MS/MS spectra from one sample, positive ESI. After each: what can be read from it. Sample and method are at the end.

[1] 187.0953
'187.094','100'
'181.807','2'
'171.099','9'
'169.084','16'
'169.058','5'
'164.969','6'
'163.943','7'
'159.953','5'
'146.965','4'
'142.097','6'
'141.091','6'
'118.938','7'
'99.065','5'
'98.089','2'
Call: Neutral losses: CH2O2 to 141.091. By mass alone: 99.065 C3H7N4+. Retention time: 1.0 min.

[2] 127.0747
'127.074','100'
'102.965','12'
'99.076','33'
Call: Tentative composition C7H11O2+. A better scan would help confirm this. Retention time: 1.0 min.

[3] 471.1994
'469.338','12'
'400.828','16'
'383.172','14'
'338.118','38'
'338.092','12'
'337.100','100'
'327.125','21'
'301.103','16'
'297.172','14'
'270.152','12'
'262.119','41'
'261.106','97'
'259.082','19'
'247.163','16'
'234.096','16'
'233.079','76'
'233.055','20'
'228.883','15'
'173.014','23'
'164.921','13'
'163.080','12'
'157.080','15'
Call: Tentative composition C24H32NaO8+. A better scan would help confirm this. Some main peaks are unassigned, so the spectrum may be mixed. Retention time: 1.0 min.

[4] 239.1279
'239.128','10' C13H19O4+ (precursor)
'208.077','5'
'204.998','4'
'197.001','2'
'193.148','5'
'181.053','7'
'163.076','100' C10H11O2+ (C3H8O2 lost)
'162.059','4'
'137.111','6'
'117.094','6'
'109.096','6'
'109.089','5'
'105.034','21' C7H5O+
'96.095','4'
'95.088','7'
Call: Likely formula C13H18O4 ([M+H]+, ion C13H19O4+). Likely class: Benzene and substituted derivatives. A better scan would help confirm this. Estimated probability 0.91. Retention time: 1.0 min.

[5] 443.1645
'372.167','10'
'343.155','6'
'321.045','5'
'309.150','9'
'309.022','8'
'297.071','6' C15H14NaO5+
'284.123','6'
'269.142','7'
'267.114','9'
'263.079','4'
'257.039','12'
'235.095','21'
'234.084','24'
'234.055','12'
'233.995','8'
'233.080','100'
'230.130','12'
'228.123','9'
'211.052','7'
'179.024','6'
'122.852','3'
'83.087','8' C6H11+
Call: Composition C22H28NaO8+; not identified further. A better scan would help confirm this. Estimated probability 0.95. Retention time: 1.1 min.

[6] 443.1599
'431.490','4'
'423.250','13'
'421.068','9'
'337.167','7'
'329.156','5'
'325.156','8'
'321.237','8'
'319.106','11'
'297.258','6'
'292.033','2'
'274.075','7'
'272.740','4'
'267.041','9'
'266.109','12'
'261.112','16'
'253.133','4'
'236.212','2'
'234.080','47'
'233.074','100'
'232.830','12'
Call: Formula candidates: C24H28O6P+ (score 0.12, explains 68%). Retention time: 1.1 min.

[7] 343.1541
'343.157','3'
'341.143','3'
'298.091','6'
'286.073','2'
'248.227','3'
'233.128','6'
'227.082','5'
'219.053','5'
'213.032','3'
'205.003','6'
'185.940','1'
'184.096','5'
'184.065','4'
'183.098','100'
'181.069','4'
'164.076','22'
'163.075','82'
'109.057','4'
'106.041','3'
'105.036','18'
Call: Tentative composition C20H23O5+. A better scan would help confirm this. Some main peaks are unassigned, so the spectrum may be mixed. Retention time: 1.4 min.

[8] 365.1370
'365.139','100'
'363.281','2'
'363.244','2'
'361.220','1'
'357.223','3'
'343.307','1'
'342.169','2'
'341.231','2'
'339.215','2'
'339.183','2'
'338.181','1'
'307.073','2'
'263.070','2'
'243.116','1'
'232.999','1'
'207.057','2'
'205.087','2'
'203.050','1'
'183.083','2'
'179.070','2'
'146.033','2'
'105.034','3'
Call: Tentative composition C20H22NaO5+. A better scan would help confirm this. Retention time: 1.4 min.

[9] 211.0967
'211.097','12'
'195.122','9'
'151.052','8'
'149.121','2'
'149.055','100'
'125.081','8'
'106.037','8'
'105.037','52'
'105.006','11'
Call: Composition C11H15O4+; not identified further. A better scan would help confirm this. Some main peaks are unassigned, so the spectrum may be mixed. Retention time: 1.4 min.

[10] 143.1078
'143.107','100' C8H15O2+ (precursor)
'126.089','2'
'125.994','2'
'125.097','36' C8H13O+ (H2O lost)
'107.086','6' C8H11+ (2 H2O lost)
'98.068','6'
'97.103','13'
'83.080','2'
'83.052','3'
Call: Likely formula C8H14O2 ([M+H]+, ion C8H15O2+). A better scan would help confirm this. Estimated probability 0.82. Retention time: 1.4 min.
Structure candidates for C8H14O2 [M+H]+, most likely first: 0.19 gamma-Octanolactone, CCCCC1CCC(=O)O1; 0.05 CCCC1CCCC(=O)O1; 0.76 something else

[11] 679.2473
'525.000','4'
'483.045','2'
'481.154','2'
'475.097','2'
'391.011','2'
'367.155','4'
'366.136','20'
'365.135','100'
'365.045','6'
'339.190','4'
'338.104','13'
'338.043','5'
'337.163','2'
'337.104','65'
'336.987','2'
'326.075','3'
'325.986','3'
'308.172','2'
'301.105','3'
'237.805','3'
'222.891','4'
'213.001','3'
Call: Tentative composition C35H35N8O5S+. A better scan would help confirm this. Estimated probability 0.65. Retention time: 1.5 min.
Structure candidates for C35H34N8O5S [M+H]+, most likely first: 0.16 [C-]#[N+]C(=Cc1cc2c(s1)-c1ccc(N(C)CCOC(=O)NCc3ccc(COc4nc(N)nc5nc[nH]c45)cc3)cc1C2(C)C)C(=O)OC; 0.07 COC(=O)C(C#N)=Cc1cc2c(s1)-c1ccc(N(C)CCOC(=O)NCc3ccc(COc4nc(N)nc5nc[nH]c45)cc3)cc1C2(C)C; 0.77 something else

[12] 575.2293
'367.159','11'
'366.139','43'
'365.359','10'
'365.137','71'
'365.017','8'
'357.019','7' C15H10NaO9+
'339.133','10' C22H20NaO2+
'339.093','6'
'338.114','22'
'337.105','100'
'337.057','9' C15H13O9+
'295.117','8'
'262.104','14'
'261.113','55' C15H17O4+
'261.050','17' C15H10NaO3+
'253.099','9'
'233.093','10' C15H14NaO+
'233.071','12'
'160.932','8'
'142.938','9'
'137.058','9' C6H10NaO2+
'91.996','11'
Call: Tentative composition C31H36NaO9+. A better scan would help confirm this. Estimated probability 0.63. Retention time: 1.5 min.

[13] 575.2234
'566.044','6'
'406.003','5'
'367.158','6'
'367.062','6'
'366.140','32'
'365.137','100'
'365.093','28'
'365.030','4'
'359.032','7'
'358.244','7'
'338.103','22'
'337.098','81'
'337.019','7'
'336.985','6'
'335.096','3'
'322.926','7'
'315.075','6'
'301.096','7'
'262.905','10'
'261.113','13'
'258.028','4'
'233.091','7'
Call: Tentative composition C31H36NaO9+. A better scan would help confirm this. Retention time: 1.5 min.

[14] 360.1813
'357.234','5'
'309.106','3'
'307.219','5'
'267.041','6'
'217.066','2'
'215.063','6'
'199.063','16'
'165.068','5'
'164.073','11'
'163.076','100' C10H11O2+
'163.046','7'
'163.028','6'
'145.053','8'
'141.072','7' C11H9+
'135.047','6'
'125.026','6'
'105.031','16'
Call: [M+NH4]+ of C20H22O5; probably Di(propylene glycol) dibenzoate, CC(COCC(C)OC(=O)c1ccccc1)OC(=O)c1ccccc1 or a near isomer. Likely class: Benzene and substituted derivatives. A better scan would help confirm this. Estimated probability 0.79. Retention time: 1.6 min.
Structure candidates for C20H22O5 [M+NH4]+, most likely first: 0.46 Di(propylene glycol) dibenzoate, CC(COCC(C)OC(=O)c1ccccc1)OC(=O)c1ccccc1; 0.19 2-(2-benzoyloxypropoxy)propyl benzoate, CC(COC(=O)c1ccccc1)OCC(C)OC(=O)c1ccccc1; 0.09 2-(1-benzoyloxypropan-2-yloxy)propyl benzoate, CC(COC(=O)c1ccccc1)OC(C)COC(=O)c1ccccc1; 0.08 3-(3-benzoyloxypropoxy)propyl benzoate, O=C(OCCCOCCCOC(=O)c1ccccc1)c1ccccc1; 0.18 something else

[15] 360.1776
'343.157','9' C20H23O5+ (NH3 lost)
'339.221','6'
'334.062','7'
'330.080','10'
'240.044','6'
'233.088','19'
'217.096','16'
'203.055','10'
'199.069','20'
'197.101','8'
'197.012','6'
'186.115','10'
'183.101','10' C10H15O3+
'176.988','6'
'164.071','28' C9H10NO2+
'163.076','100' C10H11O2+
'163.049','25'
'149.109','4'
'105.040','12'
'105.011','10'
Call: Likely formula C20H25NO5 ([M+H]+, ion C20H26NO5+). A better scan would help confirm this. Estimated probability 0.72. Retention time: 1.6 min.

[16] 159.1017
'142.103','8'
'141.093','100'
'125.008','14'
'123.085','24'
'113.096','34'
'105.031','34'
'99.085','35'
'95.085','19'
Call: Likely formula C8H14O3 ([M+H]+, ion C8H15O3+). Retention time: 1.6 min.

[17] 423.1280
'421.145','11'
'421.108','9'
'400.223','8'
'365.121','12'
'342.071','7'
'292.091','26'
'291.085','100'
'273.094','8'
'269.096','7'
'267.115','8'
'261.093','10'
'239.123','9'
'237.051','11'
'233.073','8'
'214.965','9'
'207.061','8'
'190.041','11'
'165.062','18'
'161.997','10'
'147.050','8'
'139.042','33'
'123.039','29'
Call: [M+H]+ of C20H22O10; a weak lead is Oc1ccc(C2Oc3cc(OC4OCC(O)C(O)C4O)cc(O)c3CC2O)cc1O or something close to it. Retention time: 1.6 min.

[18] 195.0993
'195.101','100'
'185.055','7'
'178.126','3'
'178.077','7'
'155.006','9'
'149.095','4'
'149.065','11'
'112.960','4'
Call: Tentative composition C11H15O3+. A better scan would help confirm this. Retention time: 1.7 min.

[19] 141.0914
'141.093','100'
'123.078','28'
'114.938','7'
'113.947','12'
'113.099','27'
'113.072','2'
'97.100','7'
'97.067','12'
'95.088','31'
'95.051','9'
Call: Composition C8H13O2+; not identified further. A better scan would help confirm this. Retention time: 1.7 min.

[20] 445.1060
'445.109','29' C20H22NaO10+ (precursor)
'417.078','6' C18H18NaO10+ (C2H4 lost)
'408.115','7'
'407.096','7'
'323.069','4'
'301.828','7'
'287.184','2'
'279.049','5'
'273.054','4'
'269.036','3'
'259.037','13'
'255.046','6'
'243.121','4'
'236.979','6'
'234.881','3'
'234.095','8'
'233.078','100' C11H14NaO4+
'181.039','6'
'178.220','5'
'155.030','7' C5H8NaO4+
'81.101','4'
Call: [M+Na]+ of C20H22O10; a weak lead is Oc1ccc(C2Oc3cc(OC4OCC(O)C(O)C4O)cc(O)c3CC2O)cc1O or something close to it. Another ion of the same compound would help confirm this. Estimated probability 0.56. Retention time: 1.7 min.

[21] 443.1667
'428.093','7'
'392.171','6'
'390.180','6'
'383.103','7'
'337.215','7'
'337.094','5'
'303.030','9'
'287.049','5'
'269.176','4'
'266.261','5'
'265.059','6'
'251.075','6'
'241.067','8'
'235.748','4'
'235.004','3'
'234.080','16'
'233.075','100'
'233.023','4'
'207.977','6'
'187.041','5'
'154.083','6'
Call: Composition C22H28NaO8+; not identified further. A better scan would help confirm this. Some main peaks are unassigned, so the spectrum may be mixed. Retention time: 1.7 min.

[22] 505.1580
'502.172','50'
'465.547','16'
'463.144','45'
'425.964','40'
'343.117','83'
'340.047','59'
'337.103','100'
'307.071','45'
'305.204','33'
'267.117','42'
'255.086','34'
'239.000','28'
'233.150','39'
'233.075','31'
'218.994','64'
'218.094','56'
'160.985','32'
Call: Formula candidates: C25H26N2NaO8+ (score 0.08, explains 85%). Retention time: 1.8 min.

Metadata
Organism: Homo sapiens
MS platform: maXis
Method: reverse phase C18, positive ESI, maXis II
Material: skin swab
Treatment: decomposition of donor body outdoors
Clinical group: deceased
Extract: 80% methanol
Dataset: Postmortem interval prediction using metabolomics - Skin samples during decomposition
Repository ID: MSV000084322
